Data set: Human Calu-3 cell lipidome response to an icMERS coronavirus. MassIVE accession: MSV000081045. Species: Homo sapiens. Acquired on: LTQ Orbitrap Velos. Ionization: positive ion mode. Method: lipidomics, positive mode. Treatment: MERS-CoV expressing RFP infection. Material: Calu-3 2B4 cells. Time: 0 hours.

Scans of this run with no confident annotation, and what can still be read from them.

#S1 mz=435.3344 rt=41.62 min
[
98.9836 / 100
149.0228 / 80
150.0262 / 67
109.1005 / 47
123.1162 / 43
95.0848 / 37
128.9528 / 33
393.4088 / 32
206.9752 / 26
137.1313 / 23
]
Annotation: Low-mass fragments fit 123.1162 C9H15+, 109.1005 C8H13+, 95.0848 C7H11+. No formula scored well. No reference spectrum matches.

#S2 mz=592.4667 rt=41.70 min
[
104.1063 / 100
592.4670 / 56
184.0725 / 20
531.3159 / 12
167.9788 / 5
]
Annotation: C32H67NO6P+; most likely C32H66NO6P as [M+H]+. No structure assigned.
Peak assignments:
- 104.1063 = C5H14NO+
- 184.0725 = C5H15NO4P+
- 592.4670 = C32H67NO6P+ (precursor)

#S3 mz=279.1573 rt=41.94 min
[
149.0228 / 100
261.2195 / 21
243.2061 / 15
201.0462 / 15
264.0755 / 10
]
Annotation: C16H23O4+; most likely C16H22O4 as [M+H]+. No structure assigned.
Peak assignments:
- 149.0228 = C8H5O3+
Candidates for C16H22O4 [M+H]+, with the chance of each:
- Dibutyl phthalate, CCCCOC(=O)c1ccccc1C(=O)OCCCC (27%)
- Octyl hydrogen phthalate, CCCCCCCCOC(=O)c1ccccc1C(=O)O (7%)
- Diisobutyl phthalate, CC(C)COC(=O)c1ccccc1C(=O)OCC(C)C (7%)
- something else (59%)

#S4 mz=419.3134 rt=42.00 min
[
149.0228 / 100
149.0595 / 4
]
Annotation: C26H43O4+; most likely C26H42O4 as [M+H]+. No structure assigned. Class: Benzene and substituted derivatives.
Peak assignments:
- 149.0228 = C8H5O3+
Candidates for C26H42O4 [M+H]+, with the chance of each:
- Diisononyl phthalate, CC(C)CCCCCCOC(=O)c1ccccc1C(=O)OCCCCCCC(C)C (27%)
- Octyl decyl phthalate, CCCCCCCCCCOC(=O)c1ccccc1C(=O)OCCCCCCCC (3%)
- something else (70%)

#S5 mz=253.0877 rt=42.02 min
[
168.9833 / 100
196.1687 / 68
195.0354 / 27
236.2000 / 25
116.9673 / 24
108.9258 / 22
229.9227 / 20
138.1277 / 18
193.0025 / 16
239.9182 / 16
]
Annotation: No formula scored well. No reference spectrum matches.

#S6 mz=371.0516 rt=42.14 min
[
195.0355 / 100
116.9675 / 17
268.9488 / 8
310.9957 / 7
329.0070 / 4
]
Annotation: Reads as metal adduct ion.

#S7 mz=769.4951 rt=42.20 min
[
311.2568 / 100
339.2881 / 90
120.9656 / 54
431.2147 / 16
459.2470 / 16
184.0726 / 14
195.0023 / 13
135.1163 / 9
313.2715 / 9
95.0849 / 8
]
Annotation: Ion formula probably C40H75NaO10P+. Class: Glycerophospholipids.
Peak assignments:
- 95.0849 = C7H11+
- 135.1163 = C10H15+
- 184.0726 = C9H12O4+•
- 195.0023 = C3H9NaO6P+
- 311.2568 = C19H35O3+
- 313.2715 = C19H37O3+
- 339.2881 = C21H39O3+
- 431.2147 = C19H37NaO7P+
- 459.2470 = C21H41NaO7P+

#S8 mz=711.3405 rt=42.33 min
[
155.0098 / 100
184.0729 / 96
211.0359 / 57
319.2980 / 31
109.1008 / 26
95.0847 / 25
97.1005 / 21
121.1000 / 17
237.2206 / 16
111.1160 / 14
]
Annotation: Low-mass fragments fit 111.1160 C8H15+, 109.1008 C8H13+, 97.1005 C7H13+, 95.0847 C7H11+. Ranked ion formulas (unconfirmed): C36H52N2NaO11+ (score 0.09, explains 75%). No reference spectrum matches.

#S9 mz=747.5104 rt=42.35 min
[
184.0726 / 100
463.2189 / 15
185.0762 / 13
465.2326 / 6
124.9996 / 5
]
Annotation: Ranked ion formulas (unconfirmed): C42H71N2O9+ (score 0.10, explains 59%). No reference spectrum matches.

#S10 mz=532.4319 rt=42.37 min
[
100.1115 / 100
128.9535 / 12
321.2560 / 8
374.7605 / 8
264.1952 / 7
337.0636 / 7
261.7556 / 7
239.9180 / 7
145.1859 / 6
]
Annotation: Ion formula probably C33H58NO4+.
Peak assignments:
- 100.1115 = C6H14N+
- 264.1952 = C16H26NO2+

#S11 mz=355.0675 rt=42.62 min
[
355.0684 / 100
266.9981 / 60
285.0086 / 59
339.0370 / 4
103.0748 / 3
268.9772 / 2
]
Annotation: Reads as siloxane background ion.

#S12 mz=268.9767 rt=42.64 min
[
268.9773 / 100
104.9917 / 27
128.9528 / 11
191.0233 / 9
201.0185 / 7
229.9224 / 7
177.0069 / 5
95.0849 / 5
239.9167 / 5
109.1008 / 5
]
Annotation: No formula scored well. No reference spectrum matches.

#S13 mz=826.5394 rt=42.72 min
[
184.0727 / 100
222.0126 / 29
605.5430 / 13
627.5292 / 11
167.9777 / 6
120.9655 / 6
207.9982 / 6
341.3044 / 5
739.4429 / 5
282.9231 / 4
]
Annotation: Ion formula probably C41H81NO13P+. Another ion of the same compound would help confirm this.
Peak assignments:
- 167.9777 = C2H2NO8+
- 184.0727 = C5H15NO4P+
- 341.3044 = C21H41O3+

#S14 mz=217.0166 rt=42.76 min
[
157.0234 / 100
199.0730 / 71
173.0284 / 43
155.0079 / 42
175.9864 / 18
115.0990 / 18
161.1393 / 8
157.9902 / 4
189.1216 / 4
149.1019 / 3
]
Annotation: Precursor loses CO2 to 173.0284. No formula scored well. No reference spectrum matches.

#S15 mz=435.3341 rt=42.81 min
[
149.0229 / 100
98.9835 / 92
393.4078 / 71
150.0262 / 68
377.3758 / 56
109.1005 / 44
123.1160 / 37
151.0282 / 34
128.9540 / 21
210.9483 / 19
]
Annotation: Low-mass fragments fit 123.1160 C9H15+, 109.1005 C8H13+. No formula scored well. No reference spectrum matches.

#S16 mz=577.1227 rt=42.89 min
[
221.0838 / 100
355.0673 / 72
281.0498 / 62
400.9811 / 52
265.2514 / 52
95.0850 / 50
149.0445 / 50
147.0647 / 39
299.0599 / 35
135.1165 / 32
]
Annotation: Low-mass fragments fit 147.0647 C6H11O4+, 135.1165 C10H15+, 95.0850 C7H11+. No formula scored well. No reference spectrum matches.

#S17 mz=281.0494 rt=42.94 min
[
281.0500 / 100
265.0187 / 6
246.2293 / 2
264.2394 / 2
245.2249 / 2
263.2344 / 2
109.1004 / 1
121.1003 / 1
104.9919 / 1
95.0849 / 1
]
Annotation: No formula scored well. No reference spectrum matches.

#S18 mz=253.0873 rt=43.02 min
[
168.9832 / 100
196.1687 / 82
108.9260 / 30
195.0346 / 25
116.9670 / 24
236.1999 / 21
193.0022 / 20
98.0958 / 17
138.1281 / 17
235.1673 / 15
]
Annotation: No formula scored well. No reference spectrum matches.

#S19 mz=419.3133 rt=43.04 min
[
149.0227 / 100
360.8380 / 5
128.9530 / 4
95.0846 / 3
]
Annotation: Ion formula C26H43O4+; adduct and structure open. Class: Benzene and substituted derivatives. A better scan would help confirm this.
Peak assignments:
- 149.0227 = C8H5O3+
Candidates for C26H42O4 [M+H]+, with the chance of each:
- Diisononyl phthalate, CC(C)CCCCCCOC(=O)c1ccccc1C(=O)OCCCCCCC(C)C (27%)
- Octyl decyl phthalate, CCCCCCCCCCOC(=O)c1ccccc1C(=O)OCCCCCCCC (6%)
- 1-O-dodecyl 2-O-(4-methylpentyl) benzene-1,2-dicarboxylate, CCCCCCCCCCCCOC(=O)c1ccccc1C(=O)OCCCC(C)C (4%)
- Dinonyl phthalate, CCCCCCCCCOC(=O)c1ccccc1C(=O)OCCCCCCCCC (4%)
- 2-O-butan-2-yl 1-O-tetradecyl benzene-1,2-dicarboxylate, CCCCCCCCCCCCCCOC(=O)c1ccccc1C(=O)OC(C)CC (3%)
- something else (56%)

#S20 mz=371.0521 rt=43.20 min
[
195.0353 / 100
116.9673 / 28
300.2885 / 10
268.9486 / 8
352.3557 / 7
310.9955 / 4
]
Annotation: Reads as metal adduct ion.

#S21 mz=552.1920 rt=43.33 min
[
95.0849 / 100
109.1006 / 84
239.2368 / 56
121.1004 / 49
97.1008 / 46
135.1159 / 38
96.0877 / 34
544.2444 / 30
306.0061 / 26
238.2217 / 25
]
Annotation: Low-mass fragments fit 135.1159 C10H15+, 121.1004 C9H13+, 109.1006 C8H13+, 97.1008 C7H13+, 95.0849 C7H11+. No formula scored well. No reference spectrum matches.

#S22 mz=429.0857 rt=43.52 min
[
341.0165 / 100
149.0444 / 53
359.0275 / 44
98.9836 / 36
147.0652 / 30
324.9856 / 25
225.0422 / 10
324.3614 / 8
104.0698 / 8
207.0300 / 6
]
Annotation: Reads as siloxane background ion.

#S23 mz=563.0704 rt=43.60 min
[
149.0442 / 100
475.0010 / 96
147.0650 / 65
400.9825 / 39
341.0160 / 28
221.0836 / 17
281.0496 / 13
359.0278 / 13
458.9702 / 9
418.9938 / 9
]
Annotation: Reads as siloxane background ion.

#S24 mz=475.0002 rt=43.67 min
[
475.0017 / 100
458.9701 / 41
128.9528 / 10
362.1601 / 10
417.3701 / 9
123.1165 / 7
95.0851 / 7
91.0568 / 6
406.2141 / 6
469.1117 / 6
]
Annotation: Low-mass fragments fit 123.1165 C9H15+, 95.0851 C7H11+. No formula scored well. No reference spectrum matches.

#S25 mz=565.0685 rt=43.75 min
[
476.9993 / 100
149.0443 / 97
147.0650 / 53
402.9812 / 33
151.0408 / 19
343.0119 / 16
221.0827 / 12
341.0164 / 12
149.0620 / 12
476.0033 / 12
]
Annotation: Reads as siloxane background ion.

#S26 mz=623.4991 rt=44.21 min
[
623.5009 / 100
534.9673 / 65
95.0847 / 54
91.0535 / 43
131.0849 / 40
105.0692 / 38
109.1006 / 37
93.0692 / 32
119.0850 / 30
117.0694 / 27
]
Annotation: Ion formula C41H67O4+; adduct and structure open. Class: Glycerolipids.
Peak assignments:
- 91.0535 = C7H7+
- 93.0692 = C7H9+
- 95.0847 = C7H11+
- 105.0692 = C8H9+
- 109.1006 = C8H13+
- 117.0694 = C9H9+
- 119.0850 = C9H11+
- 131.0849 = C10H11+
- 623.5009 = C41H67O4+ (precursor)

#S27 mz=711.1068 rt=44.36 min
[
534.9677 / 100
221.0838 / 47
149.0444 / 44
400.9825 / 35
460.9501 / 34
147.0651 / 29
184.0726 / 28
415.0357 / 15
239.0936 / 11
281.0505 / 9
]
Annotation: Reads as siloxane background ion.

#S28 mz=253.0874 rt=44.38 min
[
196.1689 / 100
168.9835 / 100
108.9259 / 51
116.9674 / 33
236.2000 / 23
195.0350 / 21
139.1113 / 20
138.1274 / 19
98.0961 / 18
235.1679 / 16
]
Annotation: Low-mass fragments fit 139.1113 C9H15O+. No formula scored well. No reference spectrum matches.

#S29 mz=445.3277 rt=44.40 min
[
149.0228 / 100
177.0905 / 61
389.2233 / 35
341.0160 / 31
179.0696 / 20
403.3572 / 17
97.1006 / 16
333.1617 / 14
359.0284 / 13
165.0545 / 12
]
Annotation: Ion formula probably C28H45O4+. A better scan would help confirm this.
Peak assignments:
- 97.1006 = C7H13+
- 149.0228 = C8H5O3+
- 165.0545 = C9H9O3+
- 177.0905 = C11H13O2+
- 179.0696 = C10H11O3+

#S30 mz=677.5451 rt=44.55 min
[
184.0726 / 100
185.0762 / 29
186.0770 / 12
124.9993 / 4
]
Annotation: Reads as inorganic or metal-containing ion. A better scan would help confirm this.

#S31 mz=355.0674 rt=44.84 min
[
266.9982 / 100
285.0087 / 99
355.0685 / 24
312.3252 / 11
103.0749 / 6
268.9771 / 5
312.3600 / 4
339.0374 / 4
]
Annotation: Reads as siloxane background ion.

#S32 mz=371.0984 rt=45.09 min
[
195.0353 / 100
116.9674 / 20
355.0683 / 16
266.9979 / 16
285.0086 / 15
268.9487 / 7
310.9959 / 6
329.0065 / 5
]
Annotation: Reads as siloxane background ion. A better scan would help confirm this.

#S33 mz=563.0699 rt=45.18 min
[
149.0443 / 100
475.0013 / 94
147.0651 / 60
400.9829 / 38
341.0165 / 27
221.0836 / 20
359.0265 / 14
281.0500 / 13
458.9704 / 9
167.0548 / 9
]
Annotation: Reads as siloxane background ion.

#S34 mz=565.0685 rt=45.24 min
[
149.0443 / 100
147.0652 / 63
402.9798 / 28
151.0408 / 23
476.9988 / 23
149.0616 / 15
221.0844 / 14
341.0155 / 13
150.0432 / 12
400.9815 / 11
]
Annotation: Reads as siloxane background ion.
